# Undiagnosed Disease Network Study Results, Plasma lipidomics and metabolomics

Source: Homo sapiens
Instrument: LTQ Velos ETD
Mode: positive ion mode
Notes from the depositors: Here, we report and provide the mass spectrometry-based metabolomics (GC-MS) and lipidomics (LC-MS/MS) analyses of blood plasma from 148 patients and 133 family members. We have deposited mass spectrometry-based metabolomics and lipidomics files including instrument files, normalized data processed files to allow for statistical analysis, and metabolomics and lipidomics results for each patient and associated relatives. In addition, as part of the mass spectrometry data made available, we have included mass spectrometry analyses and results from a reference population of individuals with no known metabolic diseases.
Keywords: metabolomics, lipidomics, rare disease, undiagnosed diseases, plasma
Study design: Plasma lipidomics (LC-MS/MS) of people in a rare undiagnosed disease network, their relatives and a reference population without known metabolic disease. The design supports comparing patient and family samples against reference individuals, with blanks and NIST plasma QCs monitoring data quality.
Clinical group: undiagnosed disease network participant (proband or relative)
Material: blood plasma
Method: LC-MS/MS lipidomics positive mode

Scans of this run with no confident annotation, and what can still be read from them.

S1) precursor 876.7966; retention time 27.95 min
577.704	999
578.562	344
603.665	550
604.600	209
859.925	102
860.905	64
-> Best ion formula, uncertain: C55H106NO6+. This scan alone may not settle the call. Estimated probability 0.77.
Annotated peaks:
  604.600 C40H78NO2+

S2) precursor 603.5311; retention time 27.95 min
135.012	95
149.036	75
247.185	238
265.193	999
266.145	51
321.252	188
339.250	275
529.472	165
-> The ion is C39H71O4+. This scan alone may not settle the call.

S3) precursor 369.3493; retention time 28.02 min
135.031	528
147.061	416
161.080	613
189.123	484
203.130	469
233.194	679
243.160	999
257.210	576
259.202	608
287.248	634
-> The ion is C27H45+. This scan alone may not settle the call. Much of the strong signal is not assigned to this ion.

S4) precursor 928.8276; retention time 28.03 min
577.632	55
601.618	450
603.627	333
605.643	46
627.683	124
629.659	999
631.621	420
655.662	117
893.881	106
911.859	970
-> Best ion formula, uncertain: C59H110NO6+.

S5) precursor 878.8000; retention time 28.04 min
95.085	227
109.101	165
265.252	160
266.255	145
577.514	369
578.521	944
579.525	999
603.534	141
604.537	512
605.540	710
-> Best ion formula, uncertain: C55H106NO6+. What was isolated is the M+2 isotope of that ion.

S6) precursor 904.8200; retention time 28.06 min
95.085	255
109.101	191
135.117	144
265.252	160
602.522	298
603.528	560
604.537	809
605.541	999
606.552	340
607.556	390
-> The ion is C57H108NO6+. What was isolated is the M+2 isotope of that ion.

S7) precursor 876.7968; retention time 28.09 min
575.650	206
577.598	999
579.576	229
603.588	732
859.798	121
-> The ion is C55H106NO6+. This scan alone may not settle the call.

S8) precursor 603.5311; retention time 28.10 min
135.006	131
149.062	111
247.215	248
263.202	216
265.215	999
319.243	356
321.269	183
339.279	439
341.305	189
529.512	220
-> Best ion formula, uncertain: C39H71O4+. This scan alone may not settle the call.

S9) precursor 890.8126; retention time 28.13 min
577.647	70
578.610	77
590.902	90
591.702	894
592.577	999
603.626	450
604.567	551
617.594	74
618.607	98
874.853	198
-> C56H108NO6+; most likely C56H104O6 as [M+NH4]+. No structure assigned.

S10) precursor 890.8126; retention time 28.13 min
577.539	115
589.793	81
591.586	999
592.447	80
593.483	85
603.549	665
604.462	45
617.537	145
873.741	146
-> The ion is C56H108NO6+. This scan alone may not settle the call. Much of the strong signal is not assigned to this ion.

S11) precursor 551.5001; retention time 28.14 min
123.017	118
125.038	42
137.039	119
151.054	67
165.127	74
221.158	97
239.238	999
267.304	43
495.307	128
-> Best ion formula, uncertain: C35H67O4+.

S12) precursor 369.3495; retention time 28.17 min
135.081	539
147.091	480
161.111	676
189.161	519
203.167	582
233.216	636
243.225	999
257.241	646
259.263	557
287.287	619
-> Best ion formula, uncertain: C27H45+. This scan alone may not settle the call. Much of the strong signal is not assigned to this ion.

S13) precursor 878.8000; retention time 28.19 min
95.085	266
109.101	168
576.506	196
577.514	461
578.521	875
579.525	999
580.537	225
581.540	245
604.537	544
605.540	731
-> Best ion formula, uncertain: C55H106NO6+. What was isolated is the M+2 isotope of that ion.

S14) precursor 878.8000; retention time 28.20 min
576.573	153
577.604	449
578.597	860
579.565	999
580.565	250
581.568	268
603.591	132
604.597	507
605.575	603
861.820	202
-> Best ion formula, uncertain: C55H106NO6+. What was isolated is the M+2 isotope of that ion.

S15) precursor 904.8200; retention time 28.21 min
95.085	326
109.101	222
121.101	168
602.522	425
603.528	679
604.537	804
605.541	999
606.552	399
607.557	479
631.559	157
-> Best ion formula, uncertain: C57H108NO6+. What was isolated is the M+2 isotope of that ion.

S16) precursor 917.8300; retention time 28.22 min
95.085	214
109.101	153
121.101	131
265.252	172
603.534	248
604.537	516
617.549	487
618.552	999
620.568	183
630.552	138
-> Best ion formula, uncertain: C58H110NO6+. What was isolated is the M+1 isotope of that ion.

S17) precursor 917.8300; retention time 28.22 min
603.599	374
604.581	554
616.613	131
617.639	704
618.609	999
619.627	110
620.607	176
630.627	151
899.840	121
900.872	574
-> Best ion formula, uncertain: C58H110NO6+. What was isolated is the M+1 isotope of that ion.

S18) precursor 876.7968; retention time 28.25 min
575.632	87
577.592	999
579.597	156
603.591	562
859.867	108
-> The ion is C55H106NO6+. Likely class: Glycerolipids. This scan alone may not settle the call. Estimated probability 0.96.
Annotated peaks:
  577.592 C39H77O2+

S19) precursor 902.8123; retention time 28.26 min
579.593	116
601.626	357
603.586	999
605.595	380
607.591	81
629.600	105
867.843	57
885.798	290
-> Best ion formula, uncertain: C57H108NO6+. This scan alone may not settle the call.

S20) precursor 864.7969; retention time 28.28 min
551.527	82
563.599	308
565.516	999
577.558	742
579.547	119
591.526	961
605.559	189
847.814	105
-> Best ion formula, uncertain: C54H106NO6+. This scan alone may not settle the call.

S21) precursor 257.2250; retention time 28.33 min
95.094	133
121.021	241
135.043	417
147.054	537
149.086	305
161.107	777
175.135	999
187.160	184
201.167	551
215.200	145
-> The ion is C19H29+. This scan alone may not settle the call. Much of the strong signal is not assigned to this ion.

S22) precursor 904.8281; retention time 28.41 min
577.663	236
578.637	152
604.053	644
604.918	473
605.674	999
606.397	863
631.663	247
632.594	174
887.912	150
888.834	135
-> Best ion formula, uncertain: C57H110NO6+. Much of the strong signal is not assigned to this ion.

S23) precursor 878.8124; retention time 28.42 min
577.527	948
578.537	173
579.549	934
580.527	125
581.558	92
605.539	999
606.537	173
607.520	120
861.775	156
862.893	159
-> The ion is C55H108NO6+.

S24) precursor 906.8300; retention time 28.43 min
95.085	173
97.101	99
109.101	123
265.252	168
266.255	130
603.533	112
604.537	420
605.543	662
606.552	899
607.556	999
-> Low-mass fragments fit 109.101 C8H13+, 97.101 C7H13+, 95.085 C7H11+. Formula: undetermined. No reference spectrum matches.

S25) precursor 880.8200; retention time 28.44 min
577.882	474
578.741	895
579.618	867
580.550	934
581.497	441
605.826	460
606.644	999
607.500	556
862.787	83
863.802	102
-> Best ion formula, uncertain: C55H108NO6+. What was isolated is the M+2 isotope of that ion.

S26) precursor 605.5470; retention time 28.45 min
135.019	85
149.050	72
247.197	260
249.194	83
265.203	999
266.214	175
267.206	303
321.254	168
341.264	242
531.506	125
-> The ion is C39H73O4+. This scan alone may not settle the call. Much of the strong signal is not assigned to this ion.

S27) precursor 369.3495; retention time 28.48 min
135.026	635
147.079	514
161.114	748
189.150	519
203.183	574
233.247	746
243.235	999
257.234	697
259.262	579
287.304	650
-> Best ion formula, uncertain: C27H45+. This scan alone may not settle the call. Much of the strong signal is not assigned to this ion.

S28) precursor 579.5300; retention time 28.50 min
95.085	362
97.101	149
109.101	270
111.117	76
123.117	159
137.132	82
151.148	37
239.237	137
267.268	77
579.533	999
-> Best ion formula, uncertain: C37H71O4+.
Annotated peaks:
  95.085 C7H11+
  97.101 C7H13+
  109.101 C8H13+
  111.117 C8H15+
  123.117 C9H15+
  137.132 C10H17+
  151.148 C11H19+
  239.237 C16H31O+
  267.268 C18H35O+
  579.533 precursor

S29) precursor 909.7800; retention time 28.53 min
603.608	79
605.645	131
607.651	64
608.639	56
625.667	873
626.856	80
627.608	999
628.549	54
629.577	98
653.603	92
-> The ion is C57H106NaO6+. This scan alone may not settle the call.

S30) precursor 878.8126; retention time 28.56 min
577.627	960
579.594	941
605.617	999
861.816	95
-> Best ion formula, uncertain: C55H108NO6+. Estimated probability 0.80.
Annotated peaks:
  577.627 C40H81O+
